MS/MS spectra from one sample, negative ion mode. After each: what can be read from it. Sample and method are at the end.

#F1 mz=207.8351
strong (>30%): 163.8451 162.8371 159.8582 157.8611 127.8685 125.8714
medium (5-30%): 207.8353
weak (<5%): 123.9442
Likely inorganic or metal-containing ion. Estimated probability 0.80. Eluted at 19.2 min. CE 25.

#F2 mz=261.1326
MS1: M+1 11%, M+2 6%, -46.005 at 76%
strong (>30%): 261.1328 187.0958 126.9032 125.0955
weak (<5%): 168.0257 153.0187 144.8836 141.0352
Tentative composition C12H21O6-. The call may need more than this one scan. Estimated probability 0.69. Eluted at 19.2 min. CE 25.
Peaks:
125.0955 C8H13O- loss of C4H8O5
187.0958 C9H15O4- loss of C3H6O2
261.1328 C12H21O6- (precursor)

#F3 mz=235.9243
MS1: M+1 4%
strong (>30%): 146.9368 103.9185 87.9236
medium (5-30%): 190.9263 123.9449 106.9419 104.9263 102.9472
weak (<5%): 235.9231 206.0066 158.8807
Likely inorganic or metal-containing ion. Estimated probability 0.80. Eluted at 19.2 min. CE 25.

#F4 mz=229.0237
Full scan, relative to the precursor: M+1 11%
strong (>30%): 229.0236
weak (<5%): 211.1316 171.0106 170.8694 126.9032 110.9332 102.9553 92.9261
Likely inorganic or metal-containing ion. Estimated probability 0.80. Eluted at 19.2 min. CE 25.

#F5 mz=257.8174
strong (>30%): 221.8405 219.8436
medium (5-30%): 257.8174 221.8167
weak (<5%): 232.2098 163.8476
Likely inorganic or metal-containing ion. This scan alone may not settle the call. Estimated probability 0.78. Eluted at 19.2 min. CE 25.

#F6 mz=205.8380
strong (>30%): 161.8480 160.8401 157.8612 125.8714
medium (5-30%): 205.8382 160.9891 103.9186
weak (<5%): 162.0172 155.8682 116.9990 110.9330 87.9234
Likely inorganic or metal-containing ion. Estimated probability 0.80. Eluted at 19.2 min. CE 25.

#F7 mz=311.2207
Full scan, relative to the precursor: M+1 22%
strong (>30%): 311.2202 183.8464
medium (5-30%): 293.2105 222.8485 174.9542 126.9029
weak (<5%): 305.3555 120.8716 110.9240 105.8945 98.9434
Tentative composition C18H31O4-. The call may need more than this one scan. Eluted at 19.2 min. CE 25.

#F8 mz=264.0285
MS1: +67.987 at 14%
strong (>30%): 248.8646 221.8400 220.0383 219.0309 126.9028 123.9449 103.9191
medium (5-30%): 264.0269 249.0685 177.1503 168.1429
Likely inorganic or metal-containing ion. Estimated probability 0.80. Eluted at 19.2 min. CE 25.

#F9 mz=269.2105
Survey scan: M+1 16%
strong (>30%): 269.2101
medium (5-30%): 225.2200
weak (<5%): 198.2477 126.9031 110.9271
Ion formula C16H29O3-; adduct and structure open. Eluted at 19.3 min. CE 25.

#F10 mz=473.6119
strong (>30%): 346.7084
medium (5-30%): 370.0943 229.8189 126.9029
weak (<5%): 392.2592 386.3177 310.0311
Likely inorganic or metal-containing ion. Estimated probability 0.65. Eluted at 19.3 min. CE 25.

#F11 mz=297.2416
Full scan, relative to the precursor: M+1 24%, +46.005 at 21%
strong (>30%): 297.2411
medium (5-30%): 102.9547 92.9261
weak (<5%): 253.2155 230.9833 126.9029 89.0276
Likely inorganic or metal-containing ion. This scan alone may not settle the call. Estimated probability 0.78. Eluted at 19.3 min. CE 25.

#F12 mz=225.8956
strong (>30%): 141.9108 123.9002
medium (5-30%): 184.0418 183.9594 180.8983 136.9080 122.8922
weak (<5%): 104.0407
Likely inorganic or metal-containing ion. Estimated probability 0.80. Eluted at 19.3 min. CE 25.

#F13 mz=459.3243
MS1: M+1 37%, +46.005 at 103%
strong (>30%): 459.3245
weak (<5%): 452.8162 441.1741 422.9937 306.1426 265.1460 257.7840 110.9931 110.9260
Tentative composition C32H43O2-. This ion alone may not settle the call. Eluted at 19.3 min. CE 25.

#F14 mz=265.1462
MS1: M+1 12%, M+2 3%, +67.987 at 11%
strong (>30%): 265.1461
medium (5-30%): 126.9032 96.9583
Likely inorganic or metal-containing ion. Estimated probability 0.80. Eluted at 19.3 min. CE 25.

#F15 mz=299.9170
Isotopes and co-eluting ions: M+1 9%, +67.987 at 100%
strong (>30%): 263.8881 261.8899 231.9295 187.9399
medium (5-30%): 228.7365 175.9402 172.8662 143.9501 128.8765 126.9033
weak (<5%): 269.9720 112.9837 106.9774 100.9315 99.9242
Likely inorganic or metal-containing ion. Estimated probability 0.80. Eluted at 19.3 min. CE 25.

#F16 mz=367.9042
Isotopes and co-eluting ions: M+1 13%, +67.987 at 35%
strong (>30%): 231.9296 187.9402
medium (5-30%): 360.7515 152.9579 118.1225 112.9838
Likely inorganic or metal-containing ion. Estimated probability 0.80. Eluted at 19.3 min. CE 25.

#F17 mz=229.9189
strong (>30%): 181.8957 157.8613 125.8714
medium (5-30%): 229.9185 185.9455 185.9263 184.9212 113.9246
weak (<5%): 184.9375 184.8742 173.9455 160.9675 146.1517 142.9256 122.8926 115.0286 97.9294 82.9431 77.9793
Likely inorganic or metal-containing ion. Estimated probability 0.80. The spectrum may be mixed. Eluted at 19.3 min. CE 25.

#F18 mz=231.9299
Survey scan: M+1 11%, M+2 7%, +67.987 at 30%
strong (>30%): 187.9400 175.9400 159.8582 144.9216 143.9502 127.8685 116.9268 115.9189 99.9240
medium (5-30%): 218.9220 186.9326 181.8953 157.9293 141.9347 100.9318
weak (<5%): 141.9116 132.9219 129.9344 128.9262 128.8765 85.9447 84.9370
Likely inorganic or metal-containing ion. Estimated probability 0.80. Eluted at 19.3 min. CE 25.

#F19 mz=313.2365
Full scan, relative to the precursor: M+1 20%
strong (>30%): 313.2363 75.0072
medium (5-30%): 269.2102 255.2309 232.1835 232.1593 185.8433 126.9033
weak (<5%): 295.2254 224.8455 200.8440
Tentative composition C18H33O4-. This scan alone may not settle the call. Estimated probability 0.78. Eluted at 19.3 min. CE 25.
Peaks:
75.0072 C2H3O3-
255.2309 C16H31O2- loss of C2H2O2
269.2102 C16H29O3- loss of C2H4O
295.2254 C18H31O3- loss of H2O
313.2363 C18H33O4- (precursor)

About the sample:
Acquired on: Thermo Q Exactive Plus Orbitrap
Run type: pooled QC
Method: negative mode, reversed phase C18
Sample: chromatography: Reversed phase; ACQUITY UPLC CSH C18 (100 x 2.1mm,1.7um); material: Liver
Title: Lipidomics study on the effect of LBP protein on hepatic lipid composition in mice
